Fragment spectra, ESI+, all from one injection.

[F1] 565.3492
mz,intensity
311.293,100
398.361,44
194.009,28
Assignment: Candidate ion formulas, none certain: C30H49N2O8+ (74% of fragment height). RT 78.7 min.

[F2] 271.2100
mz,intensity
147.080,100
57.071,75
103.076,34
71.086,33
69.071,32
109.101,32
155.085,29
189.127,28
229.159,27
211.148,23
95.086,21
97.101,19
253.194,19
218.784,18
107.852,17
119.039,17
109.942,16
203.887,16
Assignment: Small ions: 109.101 C8H13+, 97.101 C7H13+, 95.086 C7H11+, 71.086 C5H11+, 69.071 C5H9+. RT 78.8 min.

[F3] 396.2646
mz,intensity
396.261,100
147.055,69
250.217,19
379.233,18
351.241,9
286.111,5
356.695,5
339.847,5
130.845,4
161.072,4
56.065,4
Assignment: Mass differences fit CH3NO to 351.241. Candidate ion formulas, none certain: C24H34N3O2+ (54% of fragment height). RT 78.8 min.

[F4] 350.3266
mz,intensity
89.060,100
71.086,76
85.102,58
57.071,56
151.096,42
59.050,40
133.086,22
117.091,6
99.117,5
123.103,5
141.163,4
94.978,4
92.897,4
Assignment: [M+NH4]+ of C19H40O4; a weak lead is 2-[2-(2-tridecoxyethoxy)ethoxy]ethanol, CCCCCCCCCCCCCOCCOCCOCCO or something close to it. Class: Organooxygen compounds. (p = 0.56). RT 78.8 min.
Assigned peaks: 57.071 C4H9+ | 59.050 C3H7O+ | 71.086 C5H11+ | 85.102 C6H13+ | 99.117 C7H15+ | 117.091 C6H13O2+ | 141.163 C10H21+ | 151.096 C6H15O4+
Possible structures for C19H40O4 [M+NH4]+ (probability): 2-[2-(2-tridecoxyethoxy)ethoxy]ethanol, CCCCCCCCCCCCCOCCOCCOCCO: 0.56 | 2-[2-[2-(11-methyldodecoxy)ethoxy]ethoxy]ethanol, CC(C)CCCCCCCCCCOCCOCCOCCO: 0.07 | other: 0.37

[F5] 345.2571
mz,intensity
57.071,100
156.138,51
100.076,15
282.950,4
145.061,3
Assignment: Small ions: 100.076 C5H10NO+, 57.071 C4H9+. RT 78.8 min.

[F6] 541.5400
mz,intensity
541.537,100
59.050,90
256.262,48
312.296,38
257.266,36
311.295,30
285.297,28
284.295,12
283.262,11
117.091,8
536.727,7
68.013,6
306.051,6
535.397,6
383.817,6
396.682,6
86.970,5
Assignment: Ion formula probably C34H70NO3+. The selected precursor is its M+1 isotope peak. (p = 0.64). RT 78.9 min.

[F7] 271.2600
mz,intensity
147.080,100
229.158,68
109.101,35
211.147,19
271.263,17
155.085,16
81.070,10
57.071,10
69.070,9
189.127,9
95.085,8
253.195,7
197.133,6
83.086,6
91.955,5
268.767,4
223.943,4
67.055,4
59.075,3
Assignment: Small ions: 69.070 C5H9+, 57.071 C4H9+. RT 78.9 min.

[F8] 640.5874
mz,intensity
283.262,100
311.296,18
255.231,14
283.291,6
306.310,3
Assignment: Ion formula probably C39H78NO5+. RT 78.9 min.
Assigned peaks: 255.231 C16H31O2+ | 283.262 C18H35O2+ | 311.296 C20H39O2+

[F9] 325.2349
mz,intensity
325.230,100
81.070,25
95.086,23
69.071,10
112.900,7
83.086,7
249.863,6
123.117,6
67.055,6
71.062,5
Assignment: Small ions: 123.117 C9H15+, 95.086 C7H11+, 83.086 C6H11+, 81.070 C6H9+, 69.071 C5H9+, 67.055 C5H7+. Candidate ion formulas, none certain: C17H34NaO4+ (73% of fragment height). RT 79.1 min.

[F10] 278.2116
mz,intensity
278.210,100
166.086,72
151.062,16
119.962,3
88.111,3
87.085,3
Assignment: [M+H]+ of C17H27NO2; best candidate, uncertain: 2-Ethylhexyl 4-(dimethylamino)benzoate, CCCCC(CC)COC(=O)c1ccc(N(C)C)cc1. (p = 0.60). RT 79.1 min.
Assigned peaks: 151.062 C8H9NO2+• | 166.086 C9H12NO2+ | 278.210 C17H28NO2+ (precursor)
Possible structures for C17H27NO2 [M+H]+ (probability): 2-Ethylhexyl 4-(dimethylamino)benzoate, CCCCC(CC)COC(=O)c1ccc(N(C)C)cc1: 0.60 | Terbucarb, CNC(=O)Oc1c(C(C)(C)C)cc(C)cc1C(C)(C)C: 0.23 | octyl 4-(dimethylamino)benzoate, CCCCCCCCOC(=O)c1ccc(N(C)C)cc1: 0.04 | other: 0.13

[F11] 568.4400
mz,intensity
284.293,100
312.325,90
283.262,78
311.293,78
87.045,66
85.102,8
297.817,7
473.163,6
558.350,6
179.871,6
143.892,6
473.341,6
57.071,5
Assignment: Small ions: 87.045 C4H7O2+, 85.102 C6H13+. Candidate ion formulas, none certain: C29H62NO9+ (77% of fragment height). RT 79.5 min.

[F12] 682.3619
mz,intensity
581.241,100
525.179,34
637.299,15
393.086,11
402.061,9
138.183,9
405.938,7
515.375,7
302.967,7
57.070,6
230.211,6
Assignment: Small ions: 57.070 C4H9+. Candidate ion formulas, none certain: C35H56NO10S+ (87% of fragment height). RT 79.6 min.

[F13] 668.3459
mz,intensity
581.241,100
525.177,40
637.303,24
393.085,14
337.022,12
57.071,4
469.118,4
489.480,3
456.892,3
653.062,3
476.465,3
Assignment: Mass differences fit CH5N to 637.303. Candidate ion formulas, none certain: C34H54NO10S+ (74% of fragment height). RT 79.6 min.

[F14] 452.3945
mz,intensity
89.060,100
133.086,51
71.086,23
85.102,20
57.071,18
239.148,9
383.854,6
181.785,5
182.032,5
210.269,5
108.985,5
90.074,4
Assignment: [M+NH4]+ of C24H50O6; a weak lead is CCCCCCCCCCCCCCOCCOCCOCCOCCOCCO or something close to it. (p = 0.53). RT 79.7 min.
Assigned peaks: 57.071 C4H9+ | 71.086 C5H11+ | 85.102 C6H13+ | 239.148 C10H23O6+
Possible structures for C24H50O6 [M+NH4]+ (probability): CCCCCCCCCCCCCCOCCOCCOCCOCCOCCO: 0.53 | other: 0.47

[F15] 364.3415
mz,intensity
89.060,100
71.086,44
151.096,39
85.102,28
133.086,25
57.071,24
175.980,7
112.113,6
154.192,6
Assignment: [M+NH4]+ of C20H42O4; a weak lead is 2-[2-(2-tetradecoxyethoxy)ethoxy]ethanol, CCCCCCCCCCCCCCOCCOCCOCCO or something close to it. (p = 0.70). RT 79.8 min.
Assigned peaks: 57.071 C4H9+ | 71.086 C5H11+ | 85.102 C6H13+ | 151.096 C6H15O4+
Possible structures for C20H42O4 [M+NH4]+ (probability): 2-[2-(2-tetradecoxyethoxy)ethoxy]ethanol, CCCCCCCCCCCCCCOCCOCCOCCO: 0.70 | other: 0.30

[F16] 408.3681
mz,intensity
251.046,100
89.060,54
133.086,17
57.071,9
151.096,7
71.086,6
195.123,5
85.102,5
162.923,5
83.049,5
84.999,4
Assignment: Ion formula probably C22H50NO5+. This scan alone may not settle the call. Some main peaks are unassigned, so the spectrum may be mixed. RT 79.8 min.

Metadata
Organism or sample type: Streptomyces coelicolor
Mass spectrometer: Diones UltiMate 3000
Preparation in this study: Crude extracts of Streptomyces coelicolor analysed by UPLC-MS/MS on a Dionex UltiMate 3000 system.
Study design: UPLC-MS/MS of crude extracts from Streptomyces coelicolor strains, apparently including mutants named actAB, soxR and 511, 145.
Study: Streptomyces data August 2019
Repository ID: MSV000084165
